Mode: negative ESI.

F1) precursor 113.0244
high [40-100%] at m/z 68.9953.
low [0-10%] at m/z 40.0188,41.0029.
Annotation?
C5H5O3-; most likely C5H6O3 as [M-H]-. No structure assigned. Some main peaks are unassigned, so the spectrum may be mixed. The spectrum may be mixed. Elutes at 133 s. CE 35.

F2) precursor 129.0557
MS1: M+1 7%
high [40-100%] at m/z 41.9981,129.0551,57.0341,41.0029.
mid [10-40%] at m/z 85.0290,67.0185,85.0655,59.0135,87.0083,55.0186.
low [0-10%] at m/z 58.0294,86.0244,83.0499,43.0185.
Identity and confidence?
Neutral losses: C3H6 to 87.0083, CO2 to 85.0655. Assigned ions: 85.0290 C4H5O2-, 67.0185 C4H3O-, 57.0341 C3H5O-, 41.0029 C2HO-. Composition C6H9O3-; not identified further. (p = 1.00). Elutes at 139 s. CE 35.

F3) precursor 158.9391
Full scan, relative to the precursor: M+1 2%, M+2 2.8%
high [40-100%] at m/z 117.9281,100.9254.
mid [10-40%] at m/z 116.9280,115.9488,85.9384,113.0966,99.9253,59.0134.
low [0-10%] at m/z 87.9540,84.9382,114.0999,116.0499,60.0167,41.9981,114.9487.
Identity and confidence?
Likely inorganic or metal-containing ion. (p = 0.80). Elutes at 133 s. CE 35.

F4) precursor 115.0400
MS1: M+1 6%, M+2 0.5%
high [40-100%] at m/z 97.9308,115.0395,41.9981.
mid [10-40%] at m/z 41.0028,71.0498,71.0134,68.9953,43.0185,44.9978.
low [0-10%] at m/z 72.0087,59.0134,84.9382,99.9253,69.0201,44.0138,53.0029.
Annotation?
Neutral losses: CO2 to 71.0498. Fragments: 71.0498 C4H7O-, 71.0134 C3H3O2-, 59.0134 C2H3O2-, 44.9978 CHO2-, 43.0185 C2H3O-, 41.0028 C2HO-. Composition C5H7O3-; not identified further. Elutes at 135 s. CE 35.

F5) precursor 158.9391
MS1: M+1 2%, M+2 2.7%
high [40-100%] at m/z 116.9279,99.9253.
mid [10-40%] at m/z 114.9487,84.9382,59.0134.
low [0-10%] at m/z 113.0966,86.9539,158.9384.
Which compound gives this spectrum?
Likely inorganic or metal-containing ion. (p = 0.80). Elutes at 132 s. CE 35.

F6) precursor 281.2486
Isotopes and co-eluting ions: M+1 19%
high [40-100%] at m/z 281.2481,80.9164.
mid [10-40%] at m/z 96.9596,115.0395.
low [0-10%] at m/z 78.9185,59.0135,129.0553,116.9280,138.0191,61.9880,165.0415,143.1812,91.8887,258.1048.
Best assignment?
Composition C18H33O2-; not identified further. Elutes at 133 s. CE 35.

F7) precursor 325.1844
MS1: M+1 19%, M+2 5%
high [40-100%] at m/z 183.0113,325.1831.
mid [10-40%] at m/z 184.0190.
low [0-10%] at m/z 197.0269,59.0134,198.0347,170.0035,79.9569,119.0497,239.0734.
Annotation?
Assigned ions: 197.0269 C9H9O3S-, 183.0113 C8H7O3S-, 59.0134 C2H3O2-. [M-H]- of C18H30O3S; a weak lead is 4-dodecan-6-ylbenzenesulfonic acid, CCCCCCC(CCCCC)c1ccc(S(=O)(=O)O)cc1 or something close to it. Likely class: Benzene and substituted derivatives. (p = 0.52). Elutes at 134 s. CE 35.
Candidates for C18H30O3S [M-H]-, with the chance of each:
4-dodecan-3-ylbenzenesulfonic acid, CCCCCCCCCC(CC)c1ccc(S(=O)(=O)O)cc1 0.30
4-dodecan-2-ylbenzenesulfonic acid, CCCCCCCCCCC(C)c1ccc(S(=O)(=O)O)cc1 0.09
4-dodecan-6-ylbenzenesulfonic acid, CCCCCCC(CCCCC)c1ccc(S(=O)(=O)O)cc1 0.03
4-(4,6,8-trimethylnonan-3-yl)benzenesulfonic acid, CCC(c1ccc(S(=O)(=O)O)cc1)C(C)CC(C)CC(C)C 0.03
other 0.55

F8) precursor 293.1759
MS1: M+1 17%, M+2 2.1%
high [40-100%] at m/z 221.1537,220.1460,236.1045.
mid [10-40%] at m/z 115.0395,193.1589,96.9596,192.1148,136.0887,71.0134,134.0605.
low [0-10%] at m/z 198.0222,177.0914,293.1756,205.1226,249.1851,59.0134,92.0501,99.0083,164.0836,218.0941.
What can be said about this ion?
Assigned ions: 221.1537 C14H21O2-, 193.1589 C13H21O-, 115.0395 C5H7O3-, 71.0134 C3H3O2-. [M-H]- of C17H26O4; probably CC(C)(C)C1=CC(O)(CCC(=O)O)C=C(C(C)(C)C)C1=O or a near isomer. (p = 0.82). Elutes at 137 s. CE 35.
Candidates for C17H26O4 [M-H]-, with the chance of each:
CC(C)(C)C1=CC(O)(CCC(=O)O)C=C(C(C)(C)C)C1=O 0.48
other 0.52

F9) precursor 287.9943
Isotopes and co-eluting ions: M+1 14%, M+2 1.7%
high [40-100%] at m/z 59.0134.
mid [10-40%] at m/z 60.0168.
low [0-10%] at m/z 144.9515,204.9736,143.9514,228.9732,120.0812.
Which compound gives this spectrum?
Low-mass fragments fit 59.0134 C2H3O2-. Formula candidates: C8H8N3O5P2- 0.15. Elutes at 137 s. CE 35.

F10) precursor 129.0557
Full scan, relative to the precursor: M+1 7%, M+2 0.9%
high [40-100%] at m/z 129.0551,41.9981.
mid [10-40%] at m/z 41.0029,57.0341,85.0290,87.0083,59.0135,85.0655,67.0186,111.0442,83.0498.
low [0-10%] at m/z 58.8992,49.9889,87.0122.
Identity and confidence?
Neutral losses: H2O to 111.0442, C3H6 to 87.0083, CO2 to 85.0655, CH2O2 to 83.0498. Main product ions: 85.0290 C4H5O2-, 57.0341 C3H5O-, 41.0029 C2HO-. Composition C6H9O3-; not identified further. (p = 1.00). Elutes at 134 s. CE 35.

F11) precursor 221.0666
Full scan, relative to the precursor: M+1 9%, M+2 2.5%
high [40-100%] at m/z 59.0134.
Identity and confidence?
Neutral losses: C6H10O5 to 59.0134. Composition C8H13O7-; not identified further. This scan alone may not settle the call. (p = 0.97). Elutes at 135 s. CE 35.
Candidates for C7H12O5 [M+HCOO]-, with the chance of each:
Glyceryl diacetate, CC(=O)OCC(CO)OC(C)=O 0.22
[(2R,3S)-1,2-dihydroxy-5-oxopentan-3-yl] acetate, CC(=O)OC(CC=O)C(O)CO 0.03
other 0.75

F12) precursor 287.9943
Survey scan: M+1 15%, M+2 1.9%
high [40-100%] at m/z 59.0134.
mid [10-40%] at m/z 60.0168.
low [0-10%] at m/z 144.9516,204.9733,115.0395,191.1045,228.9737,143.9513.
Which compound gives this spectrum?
Low-mass fragments fit 59.0134 C2H3O2-. Formula candidates: C8H8N3O5P2- 0.39. Elutes at 133 s. CE 35.

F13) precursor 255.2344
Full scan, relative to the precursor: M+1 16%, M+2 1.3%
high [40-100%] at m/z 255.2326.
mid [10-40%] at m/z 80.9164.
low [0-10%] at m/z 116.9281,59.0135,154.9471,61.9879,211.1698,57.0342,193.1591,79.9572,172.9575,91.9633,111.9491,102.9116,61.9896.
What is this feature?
Low-mass fragments fit 59.0135 C2H3O2-, 57.0342 C3H5O-. Elutes at 134 s. CE 35.

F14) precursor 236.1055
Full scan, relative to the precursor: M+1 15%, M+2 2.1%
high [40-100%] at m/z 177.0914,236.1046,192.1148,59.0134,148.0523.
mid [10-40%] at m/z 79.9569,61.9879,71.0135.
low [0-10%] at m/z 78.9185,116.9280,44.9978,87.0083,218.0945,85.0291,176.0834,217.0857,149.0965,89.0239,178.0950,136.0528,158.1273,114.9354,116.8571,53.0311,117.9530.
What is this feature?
Neutral losses: CO2 to 192.1148. Low-mass fragments fit 87.0083 C3H3O3-, 85.0291 C4H5O2-, 71.0135 C3H3O2-, 59.0134 C2H3O2-. Formula candidates: C9H19NO4P- 0.14. Elutes at 136 s. CE 35.

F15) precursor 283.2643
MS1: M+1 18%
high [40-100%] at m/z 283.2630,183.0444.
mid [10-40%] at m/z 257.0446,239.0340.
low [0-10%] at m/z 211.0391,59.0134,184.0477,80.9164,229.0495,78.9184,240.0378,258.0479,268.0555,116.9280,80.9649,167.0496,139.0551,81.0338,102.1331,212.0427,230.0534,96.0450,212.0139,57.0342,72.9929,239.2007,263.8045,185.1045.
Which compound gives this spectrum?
C18H35O2-; most likely C18H36O2 as [M-H]-. No structure assigned. Elutes at 136 s. CE 35.

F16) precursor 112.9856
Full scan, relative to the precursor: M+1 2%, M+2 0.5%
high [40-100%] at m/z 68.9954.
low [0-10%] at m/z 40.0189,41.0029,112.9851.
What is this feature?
Neutral losses: CO2 to 68.9954. [M-H]- of C2HF3O2; a weak lead is Trifluoroacetic acid, O=C(O)C(F)(F)F or something close to it. Likely class: Carboxylic acids and derivatives. (p = 0.52). Elutes at 132 s. CE 35.
Candidates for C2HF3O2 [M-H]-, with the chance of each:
Trifluoroacetic acid, O=C(O)C(F)(F)F 0.49
other 0.51

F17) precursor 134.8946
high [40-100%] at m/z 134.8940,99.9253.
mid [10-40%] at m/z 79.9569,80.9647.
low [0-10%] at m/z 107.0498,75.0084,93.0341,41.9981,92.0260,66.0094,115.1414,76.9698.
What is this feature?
Unknown. Elutes at 138 s. CE 35.

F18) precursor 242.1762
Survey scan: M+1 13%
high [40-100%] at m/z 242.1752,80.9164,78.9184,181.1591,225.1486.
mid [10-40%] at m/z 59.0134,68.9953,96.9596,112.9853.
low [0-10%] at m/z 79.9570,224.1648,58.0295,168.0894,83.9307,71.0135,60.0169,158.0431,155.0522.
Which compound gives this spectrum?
Neutral losses: NH3 to 225.1486. C13H24NO3-; most likely C13H25NO3 as [M-H]-. No structure assigned. Elutes at 137 s. CE 35.

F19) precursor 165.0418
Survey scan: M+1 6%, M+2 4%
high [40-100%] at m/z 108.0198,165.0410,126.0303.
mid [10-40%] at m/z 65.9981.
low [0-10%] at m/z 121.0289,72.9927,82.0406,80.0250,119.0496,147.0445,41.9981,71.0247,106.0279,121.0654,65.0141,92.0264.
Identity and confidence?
Composition C6H5N4O2-; not identified further. This scan alone may not settle the call. (p = 0.91). Elutes at 136 s. CE 35.

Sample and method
Sample origin: Homo sapiens
Mass spectrometer: Thermo Orbitrap Fusion Lumos Tribrid
Study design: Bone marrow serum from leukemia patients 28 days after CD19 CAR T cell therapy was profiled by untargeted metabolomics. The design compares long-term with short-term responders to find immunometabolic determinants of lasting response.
Treatment: CD19 CAR T cell therapy
Time: day 28 after CAR T infusion
Clinical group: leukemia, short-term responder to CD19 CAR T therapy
Method: HILIC negative
Material: bone marrow serum
Study: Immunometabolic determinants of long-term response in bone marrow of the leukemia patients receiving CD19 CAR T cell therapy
